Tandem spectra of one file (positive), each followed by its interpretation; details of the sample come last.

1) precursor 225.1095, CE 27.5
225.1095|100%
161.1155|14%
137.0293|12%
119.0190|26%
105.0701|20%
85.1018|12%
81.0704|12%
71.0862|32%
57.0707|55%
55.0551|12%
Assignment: Best ion formula, uncertain: C10H18NaO4+. This spectrum alone may not be enough to confirm it. (p = 0.79).
Annotated peaks: 225.1095 C10H18NaO4+ precursor; 105.0701 C8H9+; 85.1018 C6H13+; 81.0704 C6H9+; 71.0862 C5H11+; 57.0707 C4H9+; 55.0551 C4H7+

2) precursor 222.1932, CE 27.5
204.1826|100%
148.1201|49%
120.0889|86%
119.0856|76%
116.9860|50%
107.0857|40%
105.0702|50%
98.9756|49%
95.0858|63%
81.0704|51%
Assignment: Precursor loses H2O to 204.1826.

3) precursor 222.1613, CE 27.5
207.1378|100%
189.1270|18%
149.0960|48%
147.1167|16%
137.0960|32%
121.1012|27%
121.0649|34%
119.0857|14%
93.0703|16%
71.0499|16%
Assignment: By mass alone: 149.0960 C10H13O+, 147.1167 C11H15+, 137.0960 C9H13O+, 121.1012 C9H13+, 121.0649 C8H9O+, 119.0857 C9H11+, 93.0703 C7H9+.

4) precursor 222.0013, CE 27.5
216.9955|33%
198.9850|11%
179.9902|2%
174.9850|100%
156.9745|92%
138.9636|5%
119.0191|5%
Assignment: Likely inorganic or metal-containing ion. (p = 0.80).

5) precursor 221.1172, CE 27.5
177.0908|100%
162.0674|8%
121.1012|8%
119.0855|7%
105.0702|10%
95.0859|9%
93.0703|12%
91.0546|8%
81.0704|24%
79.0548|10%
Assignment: Best ion formula, uncertain: C13H17O3+. This spectrum alone may not be enough to confirm it. (p = 0.78).
Ranked candidates: COc1cc(CCC=O)cc2c1OC(C)C2 as [M+H]+: 12%; 2-methoxy-6-(oxiran-2-ylmethyl)-4-prop-2-enylphenol, C=CCc1cc(CC2CO2)c(O)c(OC)c1 as [M+H]+: 4%; 3-(2-hydroxy-3-methoxy-5-prop-2-enylphenyl)propane-1,2-diol, C=CCc1cc(CC(O)CO)c(O)c(OC)c1 as [M+H-H2O]+: 3%; other: 81%
Annotated peaks: 177.0908 C11H13O2+; 121.1012 C9H13+; 119.0855 C9H11+; 105.0702 C8H9+; 95.0859 C7H11+; 93.0703 C7H9+; 91.0546 C7H7+; 81.0704 C6H9+; 79.0548 C6H7+

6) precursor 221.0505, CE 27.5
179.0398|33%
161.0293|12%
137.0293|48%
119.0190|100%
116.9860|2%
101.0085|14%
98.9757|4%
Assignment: Precursor loses C2H2O to 179.0398, C2H4O2 to 161.0293.

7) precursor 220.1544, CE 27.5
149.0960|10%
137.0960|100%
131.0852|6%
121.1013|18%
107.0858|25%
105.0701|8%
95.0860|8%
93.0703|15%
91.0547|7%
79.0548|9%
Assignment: C10H22NO4+; most likely C10H18O4 as [M+NH4]+. No structure assigned. (p = 0.85).
Annotated peaks: 149.0960 C10H13O+; 137.0960 C9H13O+; 131.0852 C10H11+; 121.1013 C9H13+; 107.0858 C8H11+; 105.0701 C8H9+; 95.0860 C7H11+; 93.0703 C7H9+; 91.0547 C7H7+; 79.0548 C6H7+

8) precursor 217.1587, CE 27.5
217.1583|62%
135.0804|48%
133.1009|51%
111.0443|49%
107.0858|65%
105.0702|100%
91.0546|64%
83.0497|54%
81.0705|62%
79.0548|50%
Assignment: [M+H-H2O]+ of C15H22O2; best candidate, uncertain: 9-phenyl nonanoic acid, O=C(O)CCCCCCCCc1ccccc1. (p = 0.63).
Ranked candidates for C15H22O2 [M+H-H2O]+: 9-phenyl nonanoic acid, O=C(O)CCCCCCCCc1ccccc1: 63%; other: 37%
Annotated peaks: 217.1583 C15H21O+ precursor; 135.0804 C9H11O+; 133.1009 C10H13+; 107.0858 C8H11+; 105.0702 C8H9+; 91.0546 C7H7+; 83.0497 C5H7O+; 81.0705 C6H9+; 79.0548 C6H7+

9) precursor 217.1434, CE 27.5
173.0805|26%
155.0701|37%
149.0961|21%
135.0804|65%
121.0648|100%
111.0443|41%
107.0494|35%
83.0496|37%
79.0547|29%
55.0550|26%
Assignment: C11H21O4+; most likely C11H20O4 as [M+H]+. No structure assigned. (p = 0.85).
Annotated peaks: 173.0805 C8H13O4+; 155.0701 C8H11O3+; 149.0961 C10H13O+; 135.0804 C9H11O+; 121.0648 C8H9O+; 111.0443 C6H7O2+; 107.0494 C7H7O+; 83.0496 C5H7O+; 79.0547 C6H7+; 55.0550 C4H7+

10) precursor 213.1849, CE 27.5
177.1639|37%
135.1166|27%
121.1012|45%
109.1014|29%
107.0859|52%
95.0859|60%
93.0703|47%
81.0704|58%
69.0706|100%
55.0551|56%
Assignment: C13H25O2+; most likely C13H24O2 as [M+H]+. No structure assigned. (p = 0.88).
Annotated peaks: 177.1639 C13H21+; 135.1166 C10H15+; 109.1014 C8H13+; 107.0859 C8H11+; 95.0859 C7H11+; 93.0703 C7H9+; 81.0704 C6H9+; 69.0706 C5H9+; 55.0551 C4H7+

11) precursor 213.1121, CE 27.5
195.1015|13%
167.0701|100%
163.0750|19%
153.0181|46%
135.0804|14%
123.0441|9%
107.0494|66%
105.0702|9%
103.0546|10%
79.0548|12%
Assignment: [M+H]+ of C11H16O4; best candidate, uncertain: 4-(3-hydroxypropyl)-2,6-dimethoxyphenol, COc1cc(CCCO)cc(OC)c1O. Likely class: Phenols. (p = 0.64).
Ranked candidates for C11H16O4 [M+H]+: 4-(3-hydroxypropyl)-2,6-dimethoxyphenol, COc1cc(CCCO)cc(OC)c1O: 64%; other: 36%
Annotated peaks: 195.1015 C11H15O3+; 167.0701 C9H11O3+; 163.0750 C10H11O2+; 135.0804 C9H11O+; 123.0441 C7H7O2+; 107.0494 C7H7O+; 105.0702 C8H9+; 103.0546 C8H7+; 79.0548 C6H7+

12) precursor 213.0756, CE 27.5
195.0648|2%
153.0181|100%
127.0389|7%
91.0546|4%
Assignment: [M+H]+ of C10H12O5, probably 3-hydroxy-1-(2,4,6-trihydroxyphenyl)butan-1-one, CC(O)CC(=O)c1c(O)cc(O)cc1O. (p = 0.72).
Ranked candidates for C10H12O5 [M+H]+: 3-hydroxy-1-(2,4,6-trihydroxyphenyl)butan-1-one, CC(O)CC(=O)c1c(O)cc(O)cc1O: 72%; other: 28%
Annotated peaks: 153.0181 C7H5O4+ (piece *C(=O)c1c(O)cc(O)cc1O); 127.0389 C6H7O3+ (piece *c1c(O)cc(O)cc1O)

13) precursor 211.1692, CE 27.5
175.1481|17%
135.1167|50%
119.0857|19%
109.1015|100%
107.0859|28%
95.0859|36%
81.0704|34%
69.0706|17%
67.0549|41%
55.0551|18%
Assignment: C13H23O2+; most likely C13H22O2 as [M+H]+. No structure assigned. (p = 0.83).
Annotated peaks: 175.1481 C13H19+; 135.1167 C10H15+; 109.1015 C8H13+; 107.0859 C8H11+; 95.0859 C7H11+; 81.0704 C6H9+; 69.0706 C5H9+; 67.0549 C5H7+; 55.0551 C4H7+

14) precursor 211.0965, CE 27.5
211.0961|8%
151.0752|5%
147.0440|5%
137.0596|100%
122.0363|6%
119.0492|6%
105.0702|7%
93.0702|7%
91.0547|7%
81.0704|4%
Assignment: C11H15O4+; most likely C11H14O4 as [M+H]+. No structure assigned. Likely class: Phenols. (p = 0.84).
Ranked candidates for C11H14O4 [M+H]+: COC(=O)CCc1ccc(O)c(OC)c1: 49%; other: 51%
Annotated peaks: 211.0961 C11H15O4+ precursor; 151.0752 C9H11O2+; 147.0440 C9H7O2+; 137.0596 C8H9O2+; 119.0492 C8H7O+; 105.0702 C8H9+; 93.0702 C7H9+; 91.0547 C7H7+; 81.0704 C6H9+

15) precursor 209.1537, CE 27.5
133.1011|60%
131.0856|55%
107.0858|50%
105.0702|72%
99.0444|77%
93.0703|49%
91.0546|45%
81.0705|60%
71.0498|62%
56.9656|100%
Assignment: The ion is C13H21O2+. (p = 1.00).
Annotated peaks: 133.1011 C10H13+; 131.0856 C10H11+; 107.0858 C8H11+; 105.0702 C8H9+; 99.0444 C5H7O2+; 93.0703 C7H9+; 91.0546 C7H7+; 81.0705 C6H9+; 71.0498 C4H7O+

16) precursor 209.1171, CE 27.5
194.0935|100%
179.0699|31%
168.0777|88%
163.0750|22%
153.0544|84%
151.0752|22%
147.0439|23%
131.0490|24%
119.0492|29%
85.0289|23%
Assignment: The ion is C12H17O3+. Likely class: Phenol ethers. (p = 1.00).
Annotated peaks: 194.0935 C11H14O3+•; 179.0699 C10H11O3+; 168.0777 C9H12O3+•; 163.0750 C10H11O2+; 153.0544 C8H9O3+; 151.0752 C9H11O2+; 147.0439 C9H7O2+; 131.0490 C9H7O+; 119.0492 C8H7O+; 85.0289 C4H5O2+

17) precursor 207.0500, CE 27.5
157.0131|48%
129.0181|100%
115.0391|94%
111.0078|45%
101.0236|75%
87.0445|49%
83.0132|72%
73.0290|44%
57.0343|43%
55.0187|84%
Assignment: C7H11O7+; most likely C7H10O7 as [M+H]+. No structure assigned. (p = 0.78).
Annotated peaks: 157.0131 C6H5O5+; 129.0181 C5H5O4+; 115.0391 C5H7O3+; 111.0078 C5H3O3+; 101.0236 C4H5O3+; 87.0445 C4H7O2+; 83.0132 C4H3O2+; 73.0290 C3H5O2+; 57.0343 C3H5O+; 55.0187 C3H3O+

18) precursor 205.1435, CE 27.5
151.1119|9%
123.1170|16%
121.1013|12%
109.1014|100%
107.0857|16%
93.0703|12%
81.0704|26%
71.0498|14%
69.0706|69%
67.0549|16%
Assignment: C10H21O4+; most likely C10H20O4 as [M+H]+. No structure assigned. (p = 0.88).
Annotated peaks: 151.1119 C10H15O+; 123.1170 C9H15+; 121.1013 C9H13+; 109.1014 C8H13+; 107.0857 C8H11+; 93.0703 C7H9+; 81.0704 C6H9+; 71.0498 C4H7O+; 69.0706 C5H9+; 67.0549 C5H7+

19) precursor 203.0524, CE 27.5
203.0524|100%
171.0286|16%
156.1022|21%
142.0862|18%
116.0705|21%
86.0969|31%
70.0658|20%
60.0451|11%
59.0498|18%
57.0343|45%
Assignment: By mass alone: 59.0498 C3H7O+.

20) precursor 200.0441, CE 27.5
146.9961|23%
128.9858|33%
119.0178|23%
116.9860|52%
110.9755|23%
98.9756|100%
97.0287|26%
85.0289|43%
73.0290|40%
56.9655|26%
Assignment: Probably not a sample metabolite as such: calcium adduct ion, CaC4H13N2O3Na+. (p = 0.63).

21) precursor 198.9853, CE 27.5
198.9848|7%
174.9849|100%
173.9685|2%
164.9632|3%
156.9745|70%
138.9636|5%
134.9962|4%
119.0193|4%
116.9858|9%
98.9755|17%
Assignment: Likely inorganic or metal-containing ion. (p = 0.80).

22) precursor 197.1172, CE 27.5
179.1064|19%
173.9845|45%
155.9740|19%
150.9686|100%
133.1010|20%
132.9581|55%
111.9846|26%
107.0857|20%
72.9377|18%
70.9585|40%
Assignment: C11H17O3+; most likely C11H16O3 as [M+H]+. No structure assigned. Some main peaks are unassigned, so the spectrum may be mixed.

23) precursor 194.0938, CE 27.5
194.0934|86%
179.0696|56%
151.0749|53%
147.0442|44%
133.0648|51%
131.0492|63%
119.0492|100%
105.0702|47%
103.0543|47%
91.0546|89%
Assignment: By mass alone: 105.0702 C8H9+, 103.0543 C8H7+, 91.0546 C7H7+. Commonly read as 91.0546 (benzyl or tropylium), though other structures fit. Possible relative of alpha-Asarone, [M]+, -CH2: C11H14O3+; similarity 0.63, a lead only.

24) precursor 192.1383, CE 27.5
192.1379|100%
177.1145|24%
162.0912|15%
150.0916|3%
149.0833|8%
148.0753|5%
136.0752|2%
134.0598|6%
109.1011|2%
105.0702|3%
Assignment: C12H18NO+; most likely C12H17NO as [M+H]+. No structure assigned. (p = 0.87).
Annotated peaks: 192.1379 C12H18NO+ precursor; 162.0912 C10H12NO+; 150.0916 C9H12NO+; 149.0833 C9H11NO+•; 148.0753 C9H10NO+; 136.0752 C8H10NO+; 134.0598 C8H8NO+; 109.1011 C8H13+; 105.0702 C8H9+

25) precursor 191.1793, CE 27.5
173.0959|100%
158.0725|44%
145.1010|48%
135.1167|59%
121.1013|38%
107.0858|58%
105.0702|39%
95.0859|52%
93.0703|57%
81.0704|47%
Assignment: The ion is C14H23+. (p = 0.98).
Annotated peaks: 135.1167 C10H15+; 121.1013 C9H13+; 107.0858 C8H11+; 105.0702 C8H9+; 95.0859 C7H11+; 93.0703 C7H9+; 81.0704 C6H9+

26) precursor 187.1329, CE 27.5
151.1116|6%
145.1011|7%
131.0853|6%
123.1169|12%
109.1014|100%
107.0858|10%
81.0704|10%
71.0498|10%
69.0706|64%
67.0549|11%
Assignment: C10H19O3+; most likely C10H18O3 as [M+H]+. No structure assigned. (p = 0.85).
Ranked candidates for C10H18O3 [M+H]+: 2-(2,6,6-trimethyloxan-2-yl)acetic acid, CC1(C)CCCC(C)(CC(=O)O)O1: 24%; other: 76%
Annotated peaks: 151.1116 C10H15O+; 123.1169 C9H15+; 109.1014 C8H13+; 107.0858 C8H11+; 81.0704 C6H9+; 71.0498 C4H7O+; 69.0706 C5H9+; 67.0549 C5H7+

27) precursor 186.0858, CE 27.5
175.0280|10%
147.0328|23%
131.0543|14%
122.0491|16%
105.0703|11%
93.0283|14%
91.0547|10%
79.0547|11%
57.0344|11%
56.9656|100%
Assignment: Unknown.

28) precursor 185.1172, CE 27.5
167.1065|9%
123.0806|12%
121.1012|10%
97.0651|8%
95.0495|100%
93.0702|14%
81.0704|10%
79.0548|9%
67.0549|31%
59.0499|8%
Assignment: C10H17O3+; most likely C10H16O3 as [M+H]+. No structure assigned. (p = 0.90).
Annotated peaks: 167.1065 C10H15O2+; 123.0806 C8H11O+; 121.1012 C9H13+; 97.0651 C6H9O+; 95.0495 C6H7O+; 93.0702 C7H9+; 81.0704 C6H9+; 79.0548 C6H7+; 67.0549 C5H7+; 59.0499 C3H7O+

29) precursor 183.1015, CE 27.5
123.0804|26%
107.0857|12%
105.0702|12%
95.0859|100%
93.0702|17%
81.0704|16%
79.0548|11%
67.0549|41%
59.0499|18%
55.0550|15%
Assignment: C10H15O3+; most likely C10H14O3 as [M+H]+. No structure assigned. (p = 0.85).
Annotated peaks: 123.0804 C8H11O+; 107.0857 C8H11+; 105.0702 C8H9+; 95.0859 C7H11+; 93.0702 C7H9+; 81.0704 C6H9+; 79.0548 C6H7+; 67.0549 C5H7+; 59.0499 C3H7O+; 55.0550 C4H7+

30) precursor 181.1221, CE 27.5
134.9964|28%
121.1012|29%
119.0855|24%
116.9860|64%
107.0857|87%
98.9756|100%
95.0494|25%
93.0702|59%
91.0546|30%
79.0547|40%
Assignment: C11H17O2+; most likely C11H16O2 as [M+H]+. No structure assigned. (p = 0.73).
Ranked candidates for C11H16O2 [M+H]+: Dihydroactinidiolide, CC1(C)CCCC2(C)OC(=O)C=C12: 9%; 4-(4-methylpent-3-enyl)-2,3-dihydropyran-6-one, CC(C)=CCCC1=CC(=O)OCC1: 7%; 3-hexyl-5-methylidenefuran-2-one, C=C1C=C(CCCCCC)C(=O)O1: 5%; other: 79%
Annotated peaks: 121.1012 C9H13+; 119.0855 C9H11+; 107.0857 C8H11+; 95.0494 C6H7O+; 93.0702 C7H9+; 91.0546 C7H7+; 79.0547 C6H7+

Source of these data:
Species named by the depositors: Illicium henryi
Acquired on: Q Exactive
Dataset: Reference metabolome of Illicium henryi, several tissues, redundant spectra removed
